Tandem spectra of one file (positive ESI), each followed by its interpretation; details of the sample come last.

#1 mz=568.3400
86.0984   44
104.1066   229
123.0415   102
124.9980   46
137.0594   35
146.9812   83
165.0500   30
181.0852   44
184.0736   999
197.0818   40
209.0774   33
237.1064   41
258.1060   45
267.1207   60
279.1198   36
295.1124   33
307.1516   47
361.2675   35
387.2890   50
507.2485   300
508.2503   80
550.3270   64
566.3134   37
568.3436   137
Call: Probably LPC 22:6, C30H50NO7P, as [M+H]+. Estimated probability 0.71. Observed at 6.9 min.
Assigned peaks: 104.1066 C5H14NO+; 181.0852 C10H13O3+; 184.0736 C5H15NO4P+; 197.0818 C10H13O4+; 387.2890 C25H39O3+; 550.3270 C30H49NO6P+; 568.3436 precursor

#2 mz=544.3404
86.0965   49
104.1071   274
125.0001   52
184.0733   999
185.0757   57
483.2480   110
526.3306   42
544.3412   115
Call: Probably LPC 20:4, C28H50NO7P, as [M+H]+. Estimated probability 0.89. Observed at 6.8 min.
Assigned peaks: 86.0965 C5H12N+; 104.1071 C5H14NO+; 125.0001 C2H6O4P+; 184.0733 C5H15NO4P+; 526.3306 C28H49NO6P+; 544.3412 precursor

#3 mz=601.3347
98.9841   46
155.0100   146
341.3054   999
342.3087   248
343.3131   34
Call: Probably LPI 18:0, C27H53O12P, as [M+H]+. Estimated probability 0.78. Observed at 7.4 min.
Assigned peaks: 98.9841 H4O4P+; 155.0100 C3H8O5P+; 341.3054 C21H41O3+

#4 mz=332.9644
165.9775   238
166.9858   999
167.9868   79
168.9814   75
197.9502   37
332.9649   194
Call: Reads as inorganic or metal-containing ion. Estimated probability 0.80. Observed at 6.6 min.

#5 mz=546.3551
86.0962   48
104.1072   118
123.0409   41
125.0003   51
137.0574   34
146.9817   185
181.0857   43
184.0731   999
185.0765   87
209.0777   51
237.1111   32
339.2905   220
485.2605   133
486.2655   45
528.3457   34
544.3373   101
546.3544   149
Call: Tentatively the lipid LPC 20:3 (C28H52NO7P, [M+H]+). Estimated probability 0.69. Observed at 7.1 min.
Assigned peaks: 86.0962 C5H12N+; 104.1072 C5H14NO+; 125.0003 C2H6O4P+; 181.0857 C10H13O3+; 184.0731 C5H15NO4P+; 339.2905 C21H39O3+; 546.3544 precursor

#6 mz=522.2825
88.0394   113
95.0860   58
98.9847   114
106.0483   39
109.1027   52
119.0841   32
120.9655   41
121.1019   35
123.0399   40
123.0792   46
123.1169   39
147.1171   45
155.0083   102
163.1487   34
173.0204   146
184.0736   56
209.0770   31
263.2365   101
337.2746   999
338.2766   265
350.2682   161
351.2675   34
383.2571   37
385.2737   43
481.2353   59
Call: Probably LPS 18:2, C24H44NO9P, as [M+H]+. Estimated probability 0.71. Observed at 6.7 min.
Assigned peaks: 88.0394 C3H6NO2+; 95.0860 C7H11+; 98.9847 H4O4P+; 147.1171 C11H15+; 173.0204 C3H10O6P+; 184.0736 C5H15NO4P+; 263.2365 C18H31O+; 337.2746 C21H37O3+; 350.2682 C21H36NO3+

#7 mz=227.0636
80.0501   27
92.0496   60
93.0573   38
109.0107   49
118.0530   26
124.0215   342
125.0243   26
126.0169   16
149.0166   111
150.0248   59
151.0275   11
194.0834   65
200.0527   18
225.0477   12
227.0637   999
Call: [M+H]+ of C13H10N2S; best candidate, uncertain: N-phenyl-1,3-benzothiazol-2-amine, c1ccc(Nc2nc3ccccc3s2)cc1. Likely class: Benzothiazoles. Estimated probability 0.56. Observed at 6.2 min.
Assigned peaks: 80.0501 C5H6N+; 92.0496 C6H6N+; 93.0573 C6H7N+•; 109.0107 C6H5S+; 124.0215 C6H6NS+; 149.0166 C7H5N2S+; 150.0248 C7H6N2S+•; 194.0834 C13H10N2+•; 200.0527 C12H10NS+; 227.0637 precursor
Possible structures for C13H10N2S [M+H]+ (probability): N-phenyl-1,3-benzothiazol-2-amine, c1ccc(Nc2nc3ccccc3s2)cc1, p=0.56; none of these, p=0.44

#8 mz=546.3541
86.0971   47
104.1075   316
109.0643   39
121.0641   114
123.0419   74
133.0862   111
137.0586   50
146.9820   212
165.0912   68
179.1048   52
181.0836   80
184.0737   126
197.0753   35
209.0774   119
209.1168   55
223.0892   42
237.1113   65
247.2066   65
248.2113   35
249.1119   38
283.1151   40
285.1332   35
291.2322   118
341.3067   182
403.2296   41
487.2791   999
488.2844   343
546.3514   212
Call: Probably LPC 18:0, C26H54NO7P, as [M+Na]+. Estimated probability 0.81. Observed at 7.7 min.
Assigned peaks: 86.0971 C5H12N+; 104.1075 C5H14NO+; 121.0641 C8H9O+; 146.9820 C2H5NaO4P+; 165.0912 C10H13O2+; 179.1048 C9H16NaO2+; 181.0836 C8H14NaO3+; 209.1168 C12H17O3+; 237.1113 C13H17O4+; 247.2066 C17H27O+; 291.2322 C19H31O2+; 341.3067 C21H41O3+; 487.2791 C23H45NaO7P+; 546.3514 precursor

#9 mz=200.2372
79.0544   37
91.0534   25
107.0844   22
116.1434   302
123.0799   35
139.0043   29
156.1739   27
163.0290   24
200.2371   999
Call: Ion formula probably C13H30N+. Likely class: Organonitrogen compounds. This scan alone may not settle the call. Estimated probability 0.89. Observed at 5.3 min.
Assigned peaks: 116.1434 C7H18N+; 156.1739 C10H22N+; 200.2371 precursor

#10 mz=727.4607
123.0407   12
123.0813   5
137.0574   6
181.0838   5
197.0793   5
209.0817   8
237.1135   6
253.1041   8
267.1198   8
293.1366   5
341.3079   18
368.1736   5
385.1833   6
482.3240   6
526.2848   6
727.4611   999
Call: C37H68NaO12+; most likely C37H68O12 as [M+Na]+. No structure assigned. Another ion of the same compound would help confirm this. Estimated probability 0.71. Observed at 7.6 min.
Assigned peaks: 137.0574 C6H10NaO2+; 181.0838 C8H14NaO3+; 197.0793 C8H14NaO4+; 209.0817 C11H13O4+; 253.1041 C11H18NaO5+; 267.1198 C12H20NaO5+; 293.1366 C14H22NaO5+; 385.1833 C17H30NaO8+; 482.3240 C27H46O7+•; 727.4611 precursor

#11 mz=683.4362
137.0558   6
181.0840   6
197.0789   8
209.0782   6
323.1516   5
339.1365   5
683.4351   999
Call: Tentatively CCCCCCCCCc1ccc(OCCOCCOCCOCCOCCOCCOCCOCCOCCOCCO)cc1 or a related isomer (C35H64O11, [M+Na]+). Another ion of the same compound would help confirm this. Estimated probability 0.50. Observed at 7.6 min.
Assigned peaks: 181.0840 C8H14NaO3+; 197.0789 C8H14NaO4+; 209.0782 C9H14NaO4+; 683.4351 precursor

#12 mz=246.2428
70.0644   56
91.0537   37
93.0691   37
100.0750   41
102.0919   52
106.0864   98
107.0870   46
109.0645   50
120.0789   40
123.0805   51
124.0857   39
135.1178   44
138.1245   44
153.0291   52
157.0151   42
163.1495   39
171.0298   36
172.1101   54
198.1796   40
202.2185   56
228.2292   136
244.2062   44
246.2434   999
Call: Ion formula probably C14H32NO2+. Observed at 5.1 min.

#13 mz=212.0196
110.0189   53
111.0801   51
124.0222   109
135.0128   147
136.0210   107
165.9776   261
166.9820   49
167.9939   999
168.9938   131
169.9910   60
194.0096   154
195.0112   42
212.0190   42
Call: [M+H]+ of C9H9NOS2, probably 2-(1,3-benzothiazol-2-ylsulfanyl)ethanol, OCCSc1nc2ccccc2s1. Likely class: Benzothiazoles. Estimated probability 0.72. Observed at 4.8 min.
Assigned peaks: 124.0222 C6H6NS+; 135.0128 C7H5NS+•; 136.0210 C7H6NS+ (piece *c1nc2ccccc2s1); 165.9776 C7H4NS2+; 167.9939 C7H6NS2+; 194.0096 C9H8NS2+; 212.0190 precursor
Possible structures for C9H9NOS2 [M+H]+ (probability): 2-(1,3-benzothiazol-2-ylsulfanyl)ethanol, OCCSc1nc2ccccc2s1, p=0.72; 1-(1,3-benzothiazol-2-ylsulfanyl)ethanol, CC(O)Sc1nc2ccccc2s1, p=0.03; 2-(2,1-benzothiazol-3-ylsulfanyl)ethanol, OCCSc1snc2ccccc12, p=0.03; none of these, p=0.22

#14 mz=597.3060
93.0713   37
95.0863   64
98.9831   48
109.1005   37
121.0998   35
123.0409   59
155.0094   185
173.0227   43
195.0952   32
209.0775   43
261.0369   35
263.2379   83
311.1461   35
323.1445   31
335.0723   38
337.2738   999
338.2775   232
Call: Tentatively the lipid LPI 18:2 (C27H49O12P, [M+H]+). This scan alone may not settle the call. Estimated probability 0.60. Observed at 6.6 min.
Assigned peaks: 95.0863 C7H11+; 155.0094 C3H8O5P+; 263.2379 C18H31O+; 337.2738 C21H37O3+

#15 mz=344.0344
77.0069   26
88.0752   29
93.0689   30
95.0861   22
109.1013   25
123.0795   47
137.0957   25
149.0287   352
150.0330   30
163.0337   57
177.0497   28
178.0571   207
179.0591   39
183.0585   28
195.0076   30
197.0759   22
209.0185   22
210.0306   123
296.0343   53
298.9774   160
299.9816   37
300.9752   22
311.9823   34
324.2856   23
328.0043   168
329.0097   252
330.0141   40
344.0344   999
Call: C16H14N3S3+; most likely C16H13N3S3 as [M+H]+. No structure assigned. Estimated probability 0.84. Observed at 6.9 min.
Assigned peaks: 93.0689 C7H9+; 149.0287 C8H7NS+•; 328.0043 C15H10N3S3+; 329.0097 C15H11N3S3+•; 344.0344 precursor
Possible structures for C16H13N3S3 [M+H]+ (probability): CN(C)c1nc2ccc(Sc3nc4ccccc4s3)cc2s1 (in silico), p=0.14; CN(C)c1ccc2nc(Sc3nc4ccccc4s3)sc2c1 (in silico), p=0.04; none of these, p=0.82

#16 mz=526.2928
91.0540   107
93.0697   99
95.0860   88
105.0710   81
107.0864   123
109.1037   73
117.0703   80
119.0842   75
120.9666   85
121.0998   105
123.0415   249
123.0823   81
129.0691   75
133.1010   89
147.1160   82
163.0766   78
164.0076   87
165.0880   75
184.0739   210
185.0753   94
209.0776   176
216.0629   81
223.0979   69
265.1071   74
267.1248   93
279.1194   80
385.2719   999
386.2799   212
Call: Composition C27H45NO7P+; not identified further. Observed at 6.7 min.

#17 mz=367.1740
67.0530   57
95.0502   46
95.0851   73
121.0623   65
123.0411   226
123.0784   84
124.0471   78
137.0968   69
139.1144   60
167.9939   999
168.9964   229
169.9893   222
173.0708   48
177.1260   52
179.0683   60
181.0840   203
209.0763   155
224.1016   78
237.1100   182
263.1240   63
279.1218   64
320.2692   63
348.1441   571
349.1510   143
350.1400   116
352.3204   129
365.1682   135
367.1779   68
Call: Ion formula probably C17H28NaO7+. The call may need more than this one scan. Some main peaks are unassigned, so the spectrum may be mixed. Observed at 7.5 min.

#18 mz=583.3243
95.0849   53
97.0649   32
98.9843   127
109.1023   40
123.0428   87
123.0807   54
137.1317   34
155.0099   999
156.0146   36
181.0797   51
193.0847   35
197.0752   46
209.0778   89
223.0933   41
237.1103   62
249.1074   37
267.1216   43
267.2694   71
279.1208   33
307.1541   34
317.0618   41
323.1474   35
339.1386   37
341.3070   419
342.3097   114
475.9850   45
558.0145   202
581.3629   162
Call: Probably LPI 18:0, C27H53O12P, as [M+H-H2O]+. This scan alone may not settle the call. Estimated probability 0.73. Observed at 7.4 min.
Assigned peaks: 95.0849 C7H11+; 98.9843 H4O4P+; 155.0099 C3H8O5P+; 267.1216 C14H19O5+; 267.2694 C18H35O+; 317.0618 C9H18O10P+

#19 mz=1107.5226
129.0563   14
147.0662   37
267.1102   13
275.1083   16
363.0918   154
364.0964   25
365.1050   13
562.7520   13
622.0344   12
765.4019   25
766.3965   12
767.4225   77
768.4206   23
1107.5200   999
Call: Tentatively Capsianoside ii, C=CC(C)(CCC=C(C)CCC=C(C)CCC=C(C)COC1OC(C)C(O)C(OC2OC(COC3OC(C)C(O)C(O)C3O)C(O)C(O)C2O)C1O)OC1OC(CO)C(O)C(O)C1OC1OC(CO)C(O)C(O)C1O or a related isomer (C50H84O25, [M+Na]+). Estimated probability 0.60. Observed at 5.0 min.
Assigned peaks: 363.0918 C14H19O11+; 365.1050 C12H22NaO11+; 1107.5200 precursor
Possible structures for C50H84O25 [M+Na]+ (probability): Capsianoside ii, C=CC(C)(CCC=C(C)CCC=C(C)CCC=C(C)COC1OC(C)C(O)C(OC2OC(COC3OC(C)C(O)C(O)C3O)C(O)C(O)C2O)C1O)OC1OC(CO)C(O)C(O)C1OC1OC(CO)C(O)C(O)C1O, p=0.60; C=CC(C)(CCC=C(C)CCC=C(C)CCC=C(C)COC1OC(COC2OC(C)C(O)C(O)C2O)C(OC2OC(C)C(O)C(O)C2O)C(O)C1O)OC1OC(CO)C(O)C(O)C1OC1OC(CO)C(O)C(O)C1O, p=0.12; C=CC(C)(CCC=C(C)CCC=C(C)CCC=C(C)COC1OC(COC2OC(C)C(O)C(O)C2O)C(OC2OC(C)C(O)C(O)C2O)C(O)C1O)OC1OC(CO)C(OC2OC(CO)C(O)C(O)C2O)C(O)C1O, p=0.09; C=CC(C)(CCC=C(CC)CCC=C(C)CCC=C(C)OC1OC(COC2OC(C)C(O)C(O)C2O)C(OC2OC(C)C(O)C(O)C2O)C(O)C1O)OC1OC(CO)C(OC2OC(CO)C(O)C(O)C2O)C(O)C1O, p=0.04; none of these, p=0.15

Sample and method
Source given for the study: food metagenome
Acquired on: maXis
Method: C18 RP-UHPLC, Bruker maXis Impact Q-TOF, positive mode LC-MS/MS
Material: food and beverage
Extract: ethanol
Study: Global Foodomics dataset 3500
MassIVE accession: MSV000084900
